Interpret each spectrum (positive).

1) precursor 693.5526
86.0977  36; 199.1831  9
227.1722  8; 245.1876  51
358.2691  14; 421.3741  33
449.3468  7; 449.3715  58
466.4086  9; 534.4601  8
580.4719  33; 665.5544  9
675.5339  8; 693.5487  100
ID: Tentative composition C39H73N4O6+. tR 590 s.
Peak assignments: 86.0977 C5H12N+; 199.1831 C11H23N2O+; 245.1876 C12H25N2O3+; 358.2691 C18H36N3O4+; 421.3741 C21H49N4O4+; 449.3468 C25H45N4O3+; 534.4601 C32H60N3O3+ loss of C7H13NO3; 665.5544 C38H73N4O5+ loss of CO; 693.5487 C39H73N4O6+ (precursor)

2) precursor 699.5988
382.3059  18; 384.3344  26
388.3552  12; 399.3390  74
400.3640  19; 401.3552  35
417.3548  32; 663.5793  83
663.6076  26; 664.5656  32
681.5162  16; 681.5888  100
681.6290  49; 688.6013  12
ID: Losses from the precursor: H2O to 681.5888, H2O + NH3 to 664.5656, 2 H2O to 663.5793. tR 592 s.

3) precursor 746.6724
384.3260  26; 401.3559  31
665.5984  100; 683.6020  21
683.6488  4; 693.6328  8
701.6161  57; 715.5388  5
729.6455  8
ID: Candidate ion formulas, none certain: C47H88NO5+ 0.18. Losses from the precursor: C2H7N to 701.6161. tR 592 s.

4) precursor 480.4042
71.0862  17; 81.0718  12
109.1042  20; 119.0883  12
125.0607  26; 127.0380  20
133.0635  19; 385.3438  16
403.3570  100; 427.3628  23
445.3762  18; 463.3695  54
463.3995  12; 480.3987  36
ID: Tentative composition C29H54NO4+. A better scan would help confirm this. tR 592 s.
Peak assignments: 71.0862 C5H11+; 81.0718 C6H9+; 125.0607 C7H9O2+; 127.0380 C6H7O3+; 133.0635 C9H9O+; 385.3438 C27H45O+ loss of C2H9NO3; 403.3570 C27H47O2+ loss of C2H7NO2; 427.3628 C29H47O2+ loss of 2 H2O + NH3

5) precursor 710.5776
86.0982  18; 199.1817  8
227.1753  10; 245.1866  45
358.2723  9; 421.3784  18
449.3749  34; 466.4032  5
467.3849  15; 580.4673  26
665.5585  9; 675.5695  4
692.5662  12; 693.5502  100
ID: Tentative composition C39H76N5O6+. tR 592 s.
Peak assignments: 86.0982 C5H12N+; 199.1817 C11H23N2O+; 227.1753 C12H23N2O2+; 245.1866 C12H25N2O3+; 665.5585 C38H73N4O5+ loss of CH3NO; 692.5662 C39H74N5O5+ loss of H2O; 693.5502 C39H73N4O6+ loss of NH3

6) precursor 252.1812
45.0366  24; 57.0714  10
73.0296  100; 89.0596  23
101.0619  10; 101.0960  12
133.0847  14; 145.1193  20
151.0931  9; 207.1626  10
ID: Tentatively 2-[2-(2-butoxyethoxy)ethoxy]ethyl formate, CCCCOCCOCCOCCOC=O (C11H22O5, [M+NH4]+). Likely class: Carboxylic acids and derivatives. tR 593 s.
Structure candidates for C11H22O5 [M+NH4]+, most likely first: 2-[2-(2-butoxyethoxy)ethoxy]ethyl formate, CCCCOCCOCCOCCOC=O: 0.52; not listed: 0.48
Peak assignments: 57.0714 C4H9+ loss of C7H17NO5; 73.0296 C3H5O2+ loss of C8H21NO3; 89.0596 C4H9O2+ loss of C7H17NO3; 101.0960 C6H13O+ loss of C5H13NO4; 133.0847 C6H13O3+ loss of C5H13NO2

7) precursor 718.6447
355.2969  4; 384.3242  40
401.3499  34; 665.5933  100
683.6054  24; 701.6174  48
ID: Likely formula C44H80N2O4 ([M+NH4]+, ion C44H84N3O4+). tR 593 s.
Structure candidates for C44H80N2O4 [M+NH4]+, most likely first: CCCCCCC(O)CCCCCCCCCCC(=O)NCc1cccc(CNC(=O)CCCCCCCCCCC(O)CCCCCC)c1: 0.30; CCCCCCC(O)CCCCCCCCCCC(=O)NCc1ccc(CNC(=O)CCCCCCCCCCC(O)CCCCCC)cc1: 0.08; not listed: 0.62
Peak assignments: 665.5933 C44H77N2O2+ loss of 2 H2O + NH3; 683.6054 C44H79N2O3+ loss of H2O + NH3; 701.6174 C44H81N2O4+ loss of NH3

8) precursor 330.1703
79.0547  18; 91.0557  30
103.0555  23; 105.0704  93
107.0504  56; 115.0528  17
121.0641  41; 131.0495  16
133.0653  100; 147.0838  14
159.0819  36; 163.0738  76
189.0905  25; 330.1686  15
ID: Tentatively c1cc(OCC2CO2)ccc1Cc1ccc(OCC2CO2)cc1 or a related isomer (C19H20O4, [M+NH4]+). Likely class: Benzene and substituted derivatives. tR 593 s.
Structure candidates for C19H20O4 [M+NH4]+, most likely first: c1cc(OCC2CO2)ccc1Cc1ccc(OCC2CO2)cc1: 0.30; c1ccc(OCC2CO2)c(Cc2ccccc2OCC2CO2)c1: 0.12; c1ccc(OCC2CO2)c(Cc2ccc(OCC3CO3)cc2)c1: 0.07; not listed: 0.51
Peak assignments: 79.0547 C6H7+; 91.0557 C7H7+; 103.0555 C8H7+; 105.0704 C8H9+; 107.0504 C7H7O+; 115.0528 C9H7+; 121.0641 C8H9O+; 131.0495 C9H7O+ loss of C10H17NO3; 133.0653 C9H9O+ loss of C10H15NO3; 159.0819 C11H11O+ loss of C8H13NO3; 189.0905 C12H13O2+ loss of C7H11NO2; 330.1686 C19H24NO4+ (precursor)

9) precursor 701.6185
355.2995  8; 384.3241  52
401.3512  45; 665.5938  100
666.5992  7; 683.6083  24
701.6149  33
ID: Tentatively CCCCCCC(O)CCCCCCCCCCC(=O)NCc1cccc(CNC(=O)CCCCCCCCCCC(O)CCCCCC)c1 or a related isomer (C44H80N2O4, [M+H]+). Likely class: Fatty Acyls. tR 594 s.
Structure candidates for C44H80N2O4 [M+H]+, most likely first: CCCCCCC(O)CCCCCCCCCCC(=O)NCc1cccc(CNC(=O)CCCCCCCCCCC(O)CCCCCC)c1: 0.55; CCCCCCC(O)CCCCCCCCCCC(=O)NCc1ccc(CNC(=O)CCCCCCCCCCC(O)CCCCCC)cc1: 0.05; not listed: 0.40
Peak assignments: 665.5938 C44H77N2O2+ loss of 2 H2O; 683.6083 C44H79N2O3+ loss of H2O; 701.6149 C44H81N2O4+ (precursor)

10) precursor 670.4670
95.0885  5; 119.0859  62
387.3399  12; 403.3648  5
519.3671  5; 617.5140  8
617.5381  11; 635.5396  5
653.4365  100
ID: Likely formula C40H60O7 ([M+NH4]+, ion C40H64NO7+). A better scan would help confirm this. tR 594 s.
Structure candidates for C40H60O7 [M+NH4]+, most likely first: CCCCCCCCCCCCCCCCCC(=O)OCC(O)C1OC(c2ccc(C)cc2)OC2COC(c3ccc(C)cc3)OC21: 0.27; not listed: 0.73
Peak assignments: 119.0859 C9H11+; 519.3671 C31H51O6+ loss of C9H13NO; 653.4365 C40H61O7+ loss of NH3

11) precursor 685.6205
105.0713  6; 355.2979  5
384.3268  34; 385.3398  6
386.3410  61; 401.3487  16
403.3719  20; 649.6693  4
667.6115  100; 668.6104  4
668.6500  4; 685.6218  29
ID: Likely formula C44H80N2O3 ([M+H]+, ion C44H81N2O3+). Likely class: Fatty Acyls. tR 594 s.
Structure candidates for C44H80N2O3 [M+H]+, most likely first: CCCCCCCCCCCCCCCCCC(=O)NCc1cccc(CNC(=O)CCCCCCCCCCC(O)CCCCCC)c1: 0.23; CCCCCCCCCCCCCCCCCC(=O)NCc1cccc(CNC(=O)CCCCCCCCCCCCCCCCCO)c1 (in silico): 0.03; not listed: 0.74
Peak assignments: 105.0713 C8H9+; 384.3268 C26H42NO+; 385.3398 C22H45N2O3+; 386.3410 C26H44NO+; 403.3719 C26H47N2O+; 667.6115 C44H79N2O2+ loss of H2O; 685.6218 C44H81N2O3+ (precursor)

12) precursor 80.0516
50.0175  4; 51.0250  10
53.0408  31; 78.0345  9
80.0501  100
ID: The ion is C5H6N+. tR 595 s.

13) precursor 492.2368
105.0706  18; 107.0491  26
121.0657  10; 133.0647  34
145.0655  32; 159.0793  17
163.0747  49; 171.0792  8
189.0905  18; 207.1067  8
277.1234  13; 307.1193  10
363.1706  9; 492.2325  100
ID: Candidate ion formulas, none certain: C29H34NO6+ 0.42. tR 595 s.

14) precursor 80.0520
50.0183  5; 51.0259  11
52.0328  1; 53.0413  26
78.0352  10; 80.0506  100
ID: The ion is C5H6N+. tR 597 s.

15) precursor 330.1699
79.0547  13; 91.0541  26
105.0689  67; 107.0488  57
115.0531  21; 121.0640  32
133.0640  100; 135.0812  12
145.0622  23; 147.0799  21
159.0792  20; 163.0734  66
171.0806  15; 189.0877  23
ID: Tentatively c1cc(OCC2CO2)ccc1Cc1ccc(OCC2CO2)cc1 or a related isomer (C19H20O4, [M+NH4]+). Likely class: Benzene and substituted derivatives. tR 597 s.
Structure candidates for C19H20O4 [M+NH4]+, most likely first: c1cc(OCC2CO2)ccc1Cc1ccc(OCC2CO2)cc1: 0.30; c1ccc(OCC2CO2)c(Cc2ccccc2OCC2CO2)c1: 0.12; c1ccc(OCC2CO2)c(Cc2ccc(OCC3CO3)cc2)c1: 0.07; not listed: 0.51
Peak assignments: 79.0547 C6H7+; 91.0541 C7H7+; 105.0689 C8H9+; 107.0488 C7H7O+; 115.0531 C9H7+; 121.0640 C8H9O+; 133.0640 C9H9O+ loss of C10H15NO3; 135.0812 C9H11O+ loss of C10H13NO3; 147.0799 C10H11O+ loss of C9H13NO3; 159.0792 C11H11O+ loss of C8H13NO3; 171.0806 C12H11O+ loss of C7H13NO3

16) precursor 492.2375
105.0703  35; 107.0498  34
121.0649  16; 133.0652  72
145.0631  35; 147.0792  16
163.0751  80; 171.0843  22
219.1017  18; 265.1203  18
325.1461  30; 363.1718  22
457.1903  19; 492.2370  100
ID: Likely formula C29H30O6 ([M+NH4]+, ion C29H34NO6+). tR 597 s.
Structure candidates for C29H30O6 [M+NH4]+, most likely first: c1ccc(OCC2CO2)c(Cc2cccc(Cc3ccccc3OCC3CO3)c2OCC2CO2)c1: 0.09; CC(c1ccc(OCC2CO2)cc1)(c1ccc(OCC2CO2)cc1)c1ccc(OCC2CO2)cc1: 0.06; c1cc(OCC2CO2)ccc1Cc1ccc(Cc2ccc(OCC3CO3)cc2)c(OCC2CO2)c1: 0.04; not listed: 0.81
Peak assignments: 105.0703 C8H9+; 107.0498 C7H7O+; 121.0649 C8H9O+; 133.0652 C9H9O+; 147.0792 C10H11O+; 163.0751 C10H11O2+; 219.1017 C13H15O3+; 265.1203 C18H17O2+; 325.1461 C20H21O4+ loss of C9H13NO2; 363.1718 C27H23O+ loss of C2H11NO5; 492.2370 C29H34NO6+ (precursor)

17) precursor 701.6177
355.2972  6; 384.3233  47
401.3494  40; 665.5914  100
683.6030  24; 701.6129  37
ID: Tentative composition C44H81N2O4+. Likely class: Fatty Acyls. tR 597 s.
Peak assignments: 683.6030 C44H79N2O3+ loss of H2O; 701.6129 C44H81N2O4+ (precursor)

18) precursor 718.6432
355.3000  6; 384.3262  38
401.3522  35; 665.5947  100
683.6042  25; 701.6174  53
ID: Likely formula C44H80N2O4 ([M+NH4]+, ion C44H84N3O4+). tR 597 s.
Structure candidates for C44H80N2O4 [M+NH4]+, most likely first: CCCCCCC(O)CCCCCCCCCCC(=O)NCc1cccc(CNC(=O)CCCCCCCCCCC(O)CCCCCC)c1: 0.30; CCCCCCC(O)CCCCCCCCCCC(=O)NCc1ccc(CNC(=O)CCCCCCCCCCC(O)CCCCCC)cc1: 0.08; not listed: 0.62
Peak assignments: 401.3522 C26H45N2O+; 665.5947 C44H77N2O2+ loss of 2 H2O + NH3; 683.6042 C44H79N2O3+ loss of H2O + NH3; 701.6174 C44H81N2O4+ loss of NH3

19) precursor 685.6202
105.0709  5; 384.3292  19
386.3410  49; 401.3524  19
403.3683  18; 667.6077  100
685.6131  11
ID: Likely formula C44H80N2O3 ([M+H]+, ion C44H81N2O3+). Likely class: Fatty Acyls. tR 598 s.
Structure candidates for C44H80N2O3 [M+H]+, most likely first: CCCCCCCCCCCCCCCCCC(=O)NCc1cccc(CNC(=O)CCCCCCCCCCC(O)CCCCCC)c1: 0.23; CCCCCCCCCCCCCCCCCC(=O)NCc1cccc(CNC(=O)CCCCCCCCCCCCCCCCCO)c1 (in silico): 0.03; not listed: 0.74
Peak assignments: 105.0709 C8H9+; 384.3292 C26H42NO+; 386.3410 C26H44NO+; 401.3524 C26H45N2O+; 403.3683 C26H47N2O+; 667.6077 C44H79N2O2+ loss of H2O

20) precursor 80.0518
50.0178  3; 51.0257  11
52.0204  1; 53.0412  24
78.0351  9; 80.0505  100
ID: The ion is C5H6N+. tR 600 s.

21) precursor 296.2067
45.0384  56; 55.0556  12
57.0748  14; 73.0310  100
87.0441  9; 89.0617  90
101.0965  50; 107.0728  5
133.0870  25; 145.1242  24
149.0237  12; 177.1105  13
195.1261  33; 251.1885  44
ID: The ion is C13H30NO6+. tR 600 s.
Peak assignments: 55.0556 C4H7+; 87.0441 C4H7O2+; 89.0617 C4H9O2+; 101.0965 C6H13O+ loss of C7H17NO5; 133.0870 C6H13O3+ loss of C7H17NO3; 145.1242 C8H17O2+ loss of C5H13NO4; 177.1105 C8H17O4+ loss of C5H13NO2; 251.1885 C12H27O5+ loss of CH3NO

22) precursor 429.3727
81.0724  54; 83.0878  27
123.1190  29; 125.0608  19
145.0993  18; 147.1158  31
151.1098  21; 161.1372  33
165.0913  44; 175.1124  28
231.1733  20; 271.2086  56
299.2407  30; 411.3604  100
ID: Losses from the precursor: H2O to 411.3604. Fragments with one fitting formula: 123.1190 C9H15+. tR 600 s.

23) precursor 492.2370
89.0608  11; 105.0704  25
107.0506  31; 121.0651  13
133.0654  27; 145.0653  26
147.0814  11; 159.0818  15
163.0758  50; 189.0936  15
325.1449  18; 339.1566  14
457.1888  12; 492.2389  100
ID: Likely formula C29H30O6 ([M+NH4]+, ion C29H34NO6+). tR 601 s.
Structure candidates for C29H30O6 [M+NH4]+, most likely first: c1ccc(OCC2CO2)c(Cc2cccc(Cc3ccccc3OCC3CO3)c2OCC2CO2)c1: 0.09; CC(c1ccc(OCC2CO2)cc1)(c1ccc(OCC2CO2)cc1)c1ccc(OCC2CO2)cc1: 0.06; c1cc(OCC2CO2)ccc1Cc1ccc(Cc2ccc(OCC3CO3)cc2)c(OCC2CO2)c1: 0.04; not listed: 0.81
Peak assignments: 105.0704 C8H9+; 107.0506 C7H7O+; 121.0651 C8H9O+; 133.0654 C9H9O+; 145.0653 C10H9O+; 147.0814 C10H11O+; 159.0818 C11H11O+; 163.0758 C10H11O2+; 189.0936 C12H13O2+; 325.1449 C20H21O4+ loss of C9H13NO2; 339.1566 C21H23O4+ loss of C8H11NO2; 492.2389 C29H34NO6+ (precursor)

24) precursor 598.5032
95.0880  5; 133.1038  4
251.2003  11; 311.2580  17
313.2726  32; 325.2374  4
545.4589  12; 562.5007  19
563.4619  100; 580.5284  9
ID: The ion is C35H68NO6+. A better scan would help confirm this. tR 602 s.
Peak assignments: 251.2003 C16H27O2+; 311.2580 C19H35O3+; 313.2726 C19H37O3+; 325.2374 C19H33O4+; 545.4589 C35H61O4+ loss of 2 H2O + NH3; 563.4619 C35H63O5+ loss of H2O + NH3

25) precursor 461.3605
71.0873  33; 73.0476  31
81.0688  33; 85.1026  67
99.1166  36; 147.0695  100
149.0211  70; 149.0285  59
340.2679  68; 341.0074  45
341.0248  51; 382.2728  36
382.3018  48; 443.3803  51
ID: Likely siloxane background ion. A better scan would help confirm this. tR 603 s.

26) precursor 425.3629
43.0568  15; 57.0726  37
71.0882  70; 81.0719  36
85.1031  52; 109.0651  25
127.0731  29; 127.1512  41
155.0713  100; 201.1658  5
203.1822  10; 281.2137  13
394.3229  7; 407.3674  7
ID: Likely formula C26H48O4 ([M+H]+, ion C26H49O4+). A better scan would help confirm this. tR 604 s.
Structure candidates for C26H48O4 [M+H]+, most likely first: DINCH, CC(C)CCCCCCOC(=O)C1CCCCC1C(=O)OCCCCCCC(C)C: 0.36; CC(C)CCCCCCCCCCCCCCCOC(=O)C1CCCCC1C(=O)O: 0.09; not listed: 0.55
Peak assignments: 81.0719 C6H9+; 85.1031 C6H13+; 109.0651 C7H9O+; 155.0713 C8H11O3+; 201.1658 C15H21+; 203.1822 C15H23+; 281.2137 C17H29O3+ loss of C9H20O

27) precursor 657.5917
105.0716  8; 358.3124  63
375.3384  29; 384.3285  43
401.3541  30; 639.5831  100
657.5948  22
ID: Likely formula C42H76N2O3 ([M+H]+, ion C42H77N2O3+). tR 606 s.
Peak assignments: 105.0716 C8H9+; 358.3124 C24H40NO+; 375.3384 C24H43N2O+; 384.3285 C26H42NO+; 401.3541 C26H45N2O+; 639.5831 C42H75N2O2+ loss of H2O; 657.5948 C42H77N2O3+ (precursor)

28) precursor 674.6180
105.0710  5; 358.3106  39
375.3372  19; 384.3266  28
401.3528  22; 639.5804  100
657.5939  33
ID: Tentative composition C42H80N3O3+. This ion alone may not settle the call. tR 606 s.
Peak assignments: 105.0710 C8H9+; 375.3372 C24H43N2O+; 384.3266 C21H42N3O3+; 401.3528 C26H45N2O+; 639.5804 C42H75N2O2+ loss of H2O + NH3; 657.5939 C42H77N2O3+ loss of NH3

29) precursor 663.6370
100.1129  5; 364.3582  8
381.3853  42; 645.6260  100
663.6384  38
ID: Likely formula C42H82N2O3 ([M+H]+, ion C42H83N2O3+). Likely class: Fatty Acyls. tR 608 s.
Structure candidates, most likely first: CCCCCCC(O)CCCCCCCCCCC(=O)NCCCCCCNC(=O)CCCCCCCCCCC(O)CCCCCC as [M+H-H2O]+: 0.06; CCCCCCCCC=CCCCCCCCC(=O)NCCCCCCNC(=O)CCCCCCCCCCC(O)CCCCCC as [M+H]+ (in silico): 0.06; not listed: 0.88
Peak assignments: 100.1129 C6H14N+; 364.3582 C24H46NO+; 381.3853 C24H49N2O+; 645.6260 C42H81N2O2+ loss of H2O; 663.6384 C42H83N2O3+ (precursor)

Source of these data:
Acquired on: TripleTOF 5600
Method: positive mode, TripleTOF 5600
Run type: pooled QC
Dataset: Nitrogen deposition soil samples
